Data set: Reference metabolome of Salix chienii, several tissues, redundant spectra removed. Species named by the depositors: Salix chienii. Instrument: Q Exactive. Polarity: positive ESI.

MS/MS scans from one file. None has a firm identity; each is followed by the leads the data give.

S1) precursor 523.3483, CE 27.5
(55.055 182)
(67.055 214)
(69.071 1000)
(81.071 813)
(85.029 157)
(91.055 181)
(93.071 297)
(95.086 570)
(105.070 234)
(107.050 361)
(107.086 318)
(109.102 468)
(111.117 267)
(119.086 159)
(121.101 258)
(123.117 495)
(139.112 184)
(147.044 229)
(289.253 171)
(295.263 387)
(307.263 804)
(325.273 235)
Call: Small ions: 139.112 C9H15O+, 123.117 C9H15+, 121.101 C9H13+, 119.086 C9H11+, 111.117 C8H15+, 109.102 C8H13+, 107.086 C8H11+, 107.050 C7H7O+, 105.070 C8H9+, 95.086 C7H11+, 93.071 C7H9+, 91.055 C7H7+, 85.029 C4H5O2+, 81.071 C6H9+, 69.071 C5H9+, 55.055 C4H7+. Often a marker: 91.055 (benzyl or tropylium); isomers are possible.

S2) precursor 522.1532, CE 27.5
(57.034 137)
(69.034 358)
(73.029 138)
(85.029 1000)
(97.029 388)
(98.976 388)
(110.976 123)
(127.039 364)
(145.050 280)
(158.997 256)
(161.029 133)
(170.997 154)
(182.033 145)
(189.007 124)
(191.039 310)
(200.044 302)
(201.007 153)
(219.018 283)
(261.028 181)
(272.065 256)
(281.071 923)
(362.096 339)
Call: Small ions: 127.039 C6H7O3+, 97.029 C5H5O2+, 85.029 C4H5O2+, 73.029 C3H5O2+, 69.034 C4H5O+.

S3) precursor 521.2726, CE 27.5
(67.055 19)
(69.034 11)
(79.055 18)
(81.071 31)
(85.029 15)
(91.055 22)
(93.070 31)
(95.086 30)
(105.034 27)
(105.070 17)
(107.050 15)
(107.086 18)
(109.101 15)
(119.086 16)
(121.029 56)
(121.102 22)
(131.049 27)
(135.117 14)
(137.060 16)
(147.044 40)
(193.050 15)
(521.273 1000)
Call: Ion formula probably C26H42NaO9+. The call may need more than this one scan. Confidence 0.54.
Peaks: 521.273: C26H42NaO9+ precursor; 193.050: C10H9O4+; 147.044: C9H7O2+; 137.060: C8H9O2+; 135.117: C10H15+; 131.049: C9H7O+; 121.102: C9H13+; 121.029: C7H5O2+; 119.086: C9H11+; 109.101: C8H13+; 107.086: C8H11+; 107.050: C7H7O+; 105.070: C8H9+; 105.034: C7H5O+; 95.086: C7H11+; 93.070: C7H9+; 91.055: C7H7+; 85.029: C4H5O2+; 81.071: C6H9+; 79.055: C6H7+; 69.034: C4H5O+; 67.055: C5H7+

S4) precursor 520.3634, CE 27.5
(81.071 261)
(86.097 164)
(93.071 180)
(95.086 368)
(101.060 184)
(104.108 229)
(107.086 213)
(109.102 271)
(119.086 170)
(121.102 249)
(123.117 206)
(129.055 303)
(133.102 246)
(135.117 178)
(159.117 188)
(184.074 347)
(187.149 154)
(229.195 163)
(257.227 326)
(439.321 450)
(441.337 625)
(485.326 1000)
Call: Formula candidates: C30H50NO6+ (100% of fragment height). If C30H50NO6+: fragments: 485.326 C30H45O5+, 441.337 C29H45O3+, 439.321 C29H43O3+, 257.227 C19H29+, 229.195 C17H25+, 187.149 C14H19+, 159.117 C12H15+, 135.117 C10H15+, 133.102 C10H13+, 129.055 C6H9O3+, 123.117 C9H15+, 121.102 C9H13+, 119.086 C9H11+, 109.102 C8H13+, 107.086 C8H11+, 104.108 C5H14NO+, 101.060 C5H9O2+, 95.086 C7H11+, 93.071 C7H9+, 86.097 C5H12N+, 81.071 C6H9+. Mass differences fit H2O + NH3 to 485.326.

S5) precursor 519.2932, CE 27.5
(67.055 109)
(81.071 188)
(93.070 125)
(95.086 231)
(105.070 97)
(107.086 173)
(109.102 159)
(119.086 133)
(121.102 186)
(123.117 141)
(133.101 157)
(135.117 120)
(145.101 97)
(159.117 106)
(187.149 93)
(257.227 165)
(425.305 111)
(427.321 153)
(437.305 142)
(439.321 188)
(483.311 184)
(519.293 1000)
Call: Formula candidates: C29H43O8+ (94% of fragment height). Small ions: 159.117 C12H15+, 145.101 C11H13+, 135.117 C10H15+, 133.101 C10H13+, 123.117 C9H15+, 121.102 C9H13+, 119.086 C9H11+, 109.102 C8H13+, 107.086 C8H11+, 105.070 C8H9+, 95.086 C7H11+, 93.070 C7H9+, 81.071 C6H9+, 67.055 C5H7+.

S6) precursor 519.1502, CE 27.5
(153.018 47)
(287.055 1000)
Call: Ion formula probably C25H27O12+. Likely class: Flavonoids. Confidence 0.81.
Possible structures for C25H26O12 [M+H]+ (probability): CCCCOC(=O)C1OC(Oc2c(-c3ccc(O)cc3)oc3cc(O)cc(O)c3c2=O)C(O)C(O)C1O, p=0.13; CCCCOC1C(C(=O)Oc2c(-c3ccc(O)cc3)oc3cc(O)cc(O)c3c2=O)OC(O)C(O)C1O, p=0.06; something else, p=0.81
Peaks: 287.055: C15H11O6+; 153.018: C7H5O4+

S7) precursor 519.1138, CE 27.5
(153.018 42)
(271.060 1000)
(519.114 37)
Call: [M+H]+ of C24H22O13; probably O=C(O)CC(=O)OCC1OC(Oc2cc(O)c3c(=O)cc(-c4ccc(O)cc4)oc3c2)C(O)C(O)C1O or a near isomer. Confidence 0.84.
Peaks: 519.114: C24H23O13+ precursor; 271.060: C15H11O5+; 153.018: C7H5O4+

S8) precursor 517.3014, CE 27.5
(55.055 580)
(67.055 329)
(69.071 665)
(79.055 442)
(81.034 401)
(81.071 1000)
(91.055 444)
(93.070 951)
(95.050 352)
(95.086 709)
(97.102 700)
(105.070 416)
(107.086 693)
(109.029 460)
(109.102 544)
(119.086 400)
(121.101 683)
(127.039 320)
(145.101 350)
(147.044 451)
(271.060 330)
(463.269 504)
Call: Ion formula probably C26H45O10+. Confidence 0.78.
Peaks: 463.269: C26H39O7+; 271.060: C15H11O5+; 147.044: C9H7O2+; 145.101: C11H13+; 127.039: C6H7O3+; 121.101: C9H13+; 119.086: C9H11+; 109.102: C8H13+; 109.029: C6H5O2+; 107.086: C8H11+; 105.070: C8H9+; 97.102: C7H13+; 95.086: C7H11+; 95.050: C6H7O+; 93.070: C7H9+; 91.055: C7H7+; 81.071: C6H9+; 81.034: C5H5O+; 79.055: C6H7+; 69.071: C5H9+; 67.055: C5H7+; 55.055: C4H7+

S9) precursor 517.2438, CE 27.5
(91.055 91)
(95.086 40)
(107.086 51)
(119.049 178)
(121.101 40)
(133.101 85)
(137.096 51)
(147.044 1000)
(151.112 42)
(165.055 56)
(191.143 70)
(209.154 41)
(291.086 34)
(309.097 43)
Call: Ion C28H37O9+, likely [M+H]+ of C28H36O9; structure open. Confidence 0.85.
Peaks: 309.097: C15H17O7+; 209.154: C13H21O2+; 191.143: C13H19O+; 165.055: C9H9O3+; 151.112: C10H15O+; 147.044: C9H7O2+; 137.096: C9H13O+; 133.101: C10H13+; 121.101: C9H13+; 119.049: C8H7O+; 107.086: C8H11+; 95.086: C7H11+; 91.055: C7H7+

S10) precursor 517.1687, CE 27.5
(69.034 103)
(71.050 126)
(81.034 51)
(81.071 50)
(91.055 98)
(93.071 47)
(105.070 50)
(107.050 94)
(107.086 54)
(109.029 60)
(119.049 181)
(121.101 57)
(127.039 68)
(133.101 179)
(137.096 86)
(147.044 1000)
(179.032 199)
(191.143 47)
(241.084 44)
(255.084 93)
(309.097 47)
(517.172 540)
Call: Formula candidates: C24H30NaO11+ (100% of fragment height). Small ions: 137.096 C9H13O+, 133.101 C10H13+, 127.039 C6H7O3+, 121.101 C9H13+, 109.029 C6H5O2+, 107.086 C8H11+, 107.050 C7H7O+, 91.055 C7H7+, 81.034 C5H5O+, 71.050 C4H7O+, 69.034 C4H5O+.

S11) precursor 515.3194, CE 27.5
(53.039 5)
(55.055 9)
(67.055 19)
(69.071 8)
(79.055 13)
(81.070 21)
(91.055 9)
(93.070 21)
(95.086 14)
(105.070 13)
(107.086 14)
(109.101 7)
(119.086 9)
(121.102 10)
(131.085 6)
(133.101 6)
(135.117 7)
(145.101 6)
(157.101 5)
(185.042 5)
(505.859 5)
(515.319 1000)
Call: Formula candidates: C31H47O4S+ (96% of fragment height); C27H47O9+ (93% of fragment height). Small ions: 157.101 C12H13+, 145.101 C11H13+, 135.117 C10H15+, 133.101 C10H13+, 131.085 C10H11+, 121.102 C9H13+, 119.086 C9H11+, 109.101 C8H13+, 107.086 C8H11+, 105.070 C8H9+, 95.086 C7H11+, 93.070 C7H9+, 91.055 C7H7+, 81.070 C6H9+, 79.055 C6H7+, 69.071 C5H9+, 67.055 C5H7+, 55.055 C4H7+, 53.039 C4H5+. Often a marker: 91.055 (benzyl or tropylium); isomers are possible.

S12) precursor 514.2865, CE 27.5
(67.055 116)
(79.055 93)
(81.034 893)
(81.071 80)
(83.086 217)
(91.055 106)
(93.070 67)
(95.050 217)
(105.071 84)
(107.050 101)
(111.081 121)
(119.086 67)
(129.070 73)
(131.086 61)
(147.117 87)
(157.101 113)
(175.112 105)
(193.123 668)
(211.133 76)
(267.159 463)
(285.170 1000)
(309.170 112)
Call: Ion C22H44NO12+, likely [M+NH4]+ of C22H40O12; structure open. Confidence 0.96.
Peaks: 267.159: C15H23O4+; 211.133: C12H19O3+; 193.123: C12H17O2+; 175.112: C12H15O+; 157.101: C12H13+; 147.117: C11H15+; 131.086: C10H11+; 129.070: C10H9+; 119.086: C9H11+; 111.081: C7H11O+; 107.050: C7H7O+; 105.071: C8H9+; 95.050: C6H7O+; 93.070: C7H9+; 91.055: C7H7+; 83.086: C6H11+; 81.071: C6H9+; 81.034: C5H5O+; 79.055: C6H7+; 67.055: C5H7+

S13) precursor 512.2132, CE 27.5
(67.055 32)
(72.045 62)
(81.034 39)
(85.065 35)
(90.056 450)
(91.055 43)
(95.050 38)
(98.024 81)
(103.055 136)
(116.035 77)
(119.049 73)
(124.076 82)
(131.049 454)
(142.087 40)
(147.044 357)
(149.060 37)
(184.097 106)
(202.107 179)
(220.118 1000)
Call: Ion formula probably C24H34NO11+. Confidence 0.59.
Peaks: 220.118: C9H18NO5+; 202.107: C9H16NO4+; 184.097: C9H14NO3+; 147.044: C9H7O2+; 131.049: C9H7O+; 119.049: C8H7O+; 103.055: C8H7+; 91.055: C7H7+

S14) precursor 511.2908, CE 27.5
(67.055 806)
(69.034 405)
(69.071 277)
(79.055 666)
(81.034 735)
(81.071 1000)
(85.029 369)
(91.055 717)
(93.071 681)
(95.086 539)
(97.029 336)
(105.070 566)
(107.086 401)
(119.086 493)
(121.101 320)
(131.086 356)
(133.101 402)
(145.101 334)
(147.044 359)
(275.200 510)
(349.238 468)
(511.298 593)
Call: Formula candidates: C27H43O9+ (100% of fragment height). If C27H43O9+: peaks explained: 349.238 C21H33O4+, 275.200 C18H27O2+, 147.044 C9H7O2+, 145.101 C11H13+, 133.101 C10H13+, 131.086 C10H11+, 121.101 C9H13+, 119.086 C9H11+, 107.086 C8H11+, 105.070 C8H9+, 97.029 C5H5O2+, 95.086 C7H11+, 93.071 C7H9+, 91.055 C7H7+, 85.029 C4H5O2+, 81.071 C6H9+, 81.034 C5H5O+, 79.055 C6H7+, 69.071 C5H9+, 69.034 C4H5O+, 67.055 C5H7+. Mass differences fit C6H10O5 to 349.238.

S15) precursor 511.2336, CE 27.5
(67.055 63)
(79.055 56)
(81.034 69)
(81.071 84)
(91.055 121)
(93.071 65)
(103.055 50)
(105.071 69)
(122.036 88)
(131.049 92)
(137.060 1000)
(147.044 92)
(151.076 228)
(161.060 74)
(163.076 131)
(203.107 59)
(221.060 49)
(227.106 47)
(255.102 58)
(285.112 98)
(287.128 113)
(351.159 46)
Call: Ion formula probably C29H35O8+. Confidence 0.69.
Peaks: 351.159: C22H23O4+; 287.128: C17H19O4+; 285.112: C17H17O4+; 255.102: C16H15O3+; 227.106: C15H15O2+; 221.060: C15H9O2+; 203.107: C13H15O2+; 163.076: C10H11O2+; 161.060: C10H9O2+; 151.076: C9H11O2+; 147.044: C9H7O2+; 137.060: C8H9O2+; 131.049: C9H7O+; 105.071: C8H9+; 103.055: C8H7+; 93.071: C7H9+; 91.055: C7H7+; 81.071: C6H9+; 81.034: C5H5O+; 79.055: C6H7+; 67.055: C5H7+
